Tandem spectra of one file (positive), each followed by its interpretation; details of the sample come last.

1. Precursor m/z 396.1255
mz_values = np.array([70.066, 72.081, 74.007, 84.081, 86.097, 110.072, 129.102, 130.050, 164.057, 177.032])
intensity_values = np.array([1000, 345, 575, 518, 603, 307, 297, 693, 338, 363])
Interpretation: Fragments with one fitting formula: 130.050 C5H8NO3+, 110.072 C5H8N3+, 86.097 C5H12N+, 84.081 C5H10N+, 72.081 C4H10N+, 70.066 C4H8N+. Possible markers: 110.072 (histidine immonium), 86.097 (leucine or isoleucine immonium), 84.081 (lysine or pipecolate immonium).

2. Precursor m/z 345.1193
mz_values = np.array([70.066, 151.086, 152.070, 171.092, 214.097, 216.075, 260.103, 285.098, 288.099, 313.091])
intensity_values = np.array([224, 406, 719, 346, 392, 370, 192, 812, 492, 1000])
ann = ["C4H8N+", "C8H11N2O+ (loss of C8H6N2O4)", "C6H8N4O+•", "C11H11N2+ (loss of C5H6N2O5)", "C12H12N3O+ (loss of C4H5NO4)", "C8H12N2O5+•", "", "C14H13N4O3+ (loss of C2H4O2)", "C14H14N3O4+ (loss of C2H3NO)", ""]
Interpretation: Ion C16H17N4O5+, likely [M+H]+ of C16H16N4O5; structure open. Likely class: Pteridines and derivatives. Estimated probability 0.89.

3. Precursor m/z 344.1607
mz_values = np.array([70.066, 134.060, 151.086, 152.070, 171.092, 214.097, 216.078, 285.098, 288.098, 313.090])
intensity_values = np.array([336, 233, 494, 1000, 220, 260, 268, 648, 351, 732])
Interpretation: Fragments with one fitting formula: 171.092 C11H11N2+, 70.066 C4H8N+. Possible markers: 70.066 (proline immonium).

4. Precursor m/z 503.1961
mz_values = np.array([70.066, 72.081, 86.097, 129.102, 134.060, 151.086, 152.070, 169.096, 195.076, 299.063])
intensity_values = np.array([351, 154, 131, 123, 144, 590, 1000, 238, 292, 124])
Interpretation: Fragments with one fitting formula: 86.097 C5H12N+, 72.081 C4H10N+, 70.066 C4H8N+. Possible markers: 70.066 (proline immonium).

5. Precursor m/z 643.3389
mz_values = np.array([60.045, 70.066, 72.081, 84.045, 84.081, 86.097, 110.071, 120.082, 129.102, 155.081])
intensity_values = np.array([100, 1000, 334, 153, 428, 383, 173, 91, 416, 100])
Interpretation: Fragments with one fitting formula: 120.082 C8H10N+, 86.097 C5H12N+, 84.081 C5H10N+, 84.045 C4H6NO+, 72.081 C4H10N+, 70.066 C4H8N+, 60.045 C2H6NO+. Possible markers: 86.097 (leucine or isoleucine immonium), 84.081 (lysine or pipecolate immonium), 84.045 (glutamate or glutamine fragment).

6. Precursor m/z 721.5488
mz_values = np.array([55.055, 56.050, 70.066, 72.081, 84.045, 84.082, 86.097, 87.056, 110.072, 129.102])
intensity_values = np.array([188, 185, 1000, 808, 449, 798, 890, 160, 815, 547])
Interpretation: Fragments with one fitting formula: 110.072 C5H8N3+, 87.056 C3H7N2O+, 86.097 C5H12N+, 84.082 C5H10N+, 84.045 C4H6NO+, 72.081 C4H10N+, 70.066 C4H8N+, 56.050 C3H6N+, 55.055 C4H7+. Possible markers: 110.072 (histidine immonium), 86.097 (leucine or isoleucine immonium), 84.082 (lysine or pipecolate immonium).

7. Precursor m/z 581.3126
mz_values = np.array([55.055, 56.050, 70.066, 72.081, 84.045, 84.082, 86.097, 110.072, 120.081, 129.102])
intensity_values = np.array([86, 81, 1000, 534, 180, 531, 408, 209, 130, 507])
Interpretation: Fragments with one fitting formula: 120.081 C8H10N+, 110.072 C5H8N3+, 86.097 C5H12N+, 84.082 C5H10N+, 84.045 C4H6NO+, 72.081 C4H10N+, 70.066 C4H8N+, 56.050 C3H6N+, 55.055 C4H7+. Possible markers: 110.072 (histidine immonium), 86.097 (leucine or isoleucine immonium), 84.082 (lysine or pipecolate immonium). Tentative formulas, best first: C23H45N6O11+ (89% of fragment height).

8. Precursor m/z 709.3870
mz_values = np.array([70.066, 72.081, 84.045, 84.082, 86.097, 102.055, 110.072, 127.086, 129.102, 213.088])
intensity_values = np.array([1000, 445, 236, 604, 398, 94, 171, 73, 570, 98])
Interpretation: Fragments with one fitting formula: 110.072 C5H8N3+, 102.055 C4H8NO2+, 86.097 C5H12N+, 84.082 C5H10N+, 84.045 C4H6NO+, 72.081 C4H10N+, 70.066 C4H8N+. Possible markers: 110.072 (histidine immonium), 86.097 (leucine or isoleucine immonium), 84.082 (lysine or pipecolate immonium).

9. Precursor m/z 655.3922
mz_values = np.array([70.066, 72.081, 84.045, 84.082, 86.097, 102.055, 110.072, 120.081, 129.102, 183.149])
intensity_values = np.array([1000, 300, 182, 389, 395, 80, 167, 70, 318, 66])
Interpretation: Fragments with one fitting formula: 120.081 C8H10N+, 110.072 C5H8N3+, 102.055 C4H8NO2+, 86.097 C5H12N+, 84.082 C5H10N+, 84.045 C4H6NO+, 72.081 C4H10N+, 70.066 C4H8N+. Possible markers: 110.072 (histidine immonium), 86.097 (leucine or isoleucine immonium), 84.082 (lysine or pipecolate immonium).

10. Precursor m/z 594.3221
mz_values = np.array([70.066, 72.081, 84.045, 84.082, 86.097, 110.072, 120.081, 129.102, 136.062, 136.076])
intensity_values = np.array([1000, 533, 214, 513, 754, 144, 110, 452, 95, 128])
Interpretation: Fragments with one fitting formula: 136.062 C5H6N5+, 120.081 C8H10N+, 110.072 C5H8N3+, 86.097 C5H12N+, 84.082 C5H10N+, 84.045 C4H6NO+, 72.081 C4H10N+, 70.066 C4H8N+. Possible markers: 86.097 (leucine or isoleucine immonium), 84.082 (lysine or pipecolate immonium), 84.045 (glutamate or glutamine fragment).

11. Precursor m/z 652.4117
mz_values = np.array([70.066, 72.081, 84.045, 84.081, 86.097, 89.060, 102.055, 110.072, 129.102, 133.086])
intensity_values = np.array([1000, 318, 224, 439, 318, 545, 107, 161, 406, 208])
ann = ["", "", "", "", "", "C4H9O2+", "", "", "", "C6H13O3+"]
Interpretation: Tentative composition C28H62NO15+. This spectrum alone may not be enough to confirm it. Estimated probability 0.69.

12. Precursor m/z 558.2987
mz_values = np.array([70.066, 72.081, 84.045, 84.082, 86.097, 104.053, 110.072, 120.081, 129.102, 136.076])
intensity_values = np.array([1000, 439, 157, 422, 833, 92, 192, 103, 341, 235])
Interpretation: Fragments with one fitting formula: 120.081 C8H10N+, 110.072 C5H8N3+, 86.097 C5H12N+, 84.082 C5H10N+, 84.045 C4H6NO+, 72.081 C4H10N+, 70.066 C4H8N+. Possible markers: 110.072 (histidine immonium), 86.097 (leucine or isoleucine immonium), 84.082 (lysine or pipecolate immonium).

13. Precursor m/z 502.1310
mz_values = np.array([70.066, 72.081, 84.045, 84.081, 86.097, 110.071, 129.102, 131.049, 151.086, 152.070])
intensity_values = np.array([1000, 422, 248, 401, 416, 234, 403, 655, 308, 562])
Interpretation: Fragments with one fitting formula: 86.097 C5H12N+, 84.081 C5H10N+, 84.045 C4H6NO+, 72.081 C4H10N+, 70.066 C4H8N+. Possible markers: 86.097 (leucine or isoleucine immonium), 84.081 (lysine or pipecolate immonium), 84.045 (glutamate or glutamine fragment).

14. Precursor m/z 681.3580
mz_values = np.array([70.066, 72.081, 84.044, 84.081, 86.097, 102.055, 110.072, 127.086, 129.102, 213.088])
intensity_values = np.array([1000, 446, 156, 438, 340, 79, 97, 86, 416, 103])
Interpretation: Fragments with one fitting formula: 110.072 C5H8N3+, 102.055 C4H8NO2+, 86.097 C5H12N+, 84.081 C5H10N+, 84.044 C4H6NO+, 72.081 C4H10N+, 70.066 C4H8N+. Possible markers: 86.097 (leucine or isoleucine immonium), 84.081 (lysine or pipecolate immonium), 84.044 (glutamate or glutamine fragment).

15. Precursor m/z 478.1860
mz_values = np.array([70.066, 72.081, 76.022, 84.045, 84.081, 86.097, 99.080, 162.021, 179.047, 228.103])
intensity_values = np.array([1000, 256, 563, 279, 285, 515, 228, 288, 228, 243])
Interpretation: Fragments with one fitting formula: 99.080 C6H11O+, 86.097 C5H12N+, 84.081 C5H10N+, 84.045 C4H6NO+, 72.081 C4H10N+, 70.066 C4H8N+. Possible markers: 86.097 (leucine or isoleucine immonium), 84.081 (lysine or pipecolate immonium), 84.045 (glutamate or glutamine fragment). Tentative formulas, best first: C22H33NNaO7S+ (87% of fragment height).

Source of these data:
Species named by the depositors: Rattus norvegicus
MS platform: Thermo Q Exactive HF-X Orbitrap
Method: positive ion mode, reversed phase HSS T3
This injection: chromatography: Reversed phase; ACQUITY UPLC HSS T3 (100 x 2.1mm,1.8um); material: Rat H9C2 cell line
Study: The metabolic effects of succinylation and desuccinylation of HADHB at lysine 292
Accession: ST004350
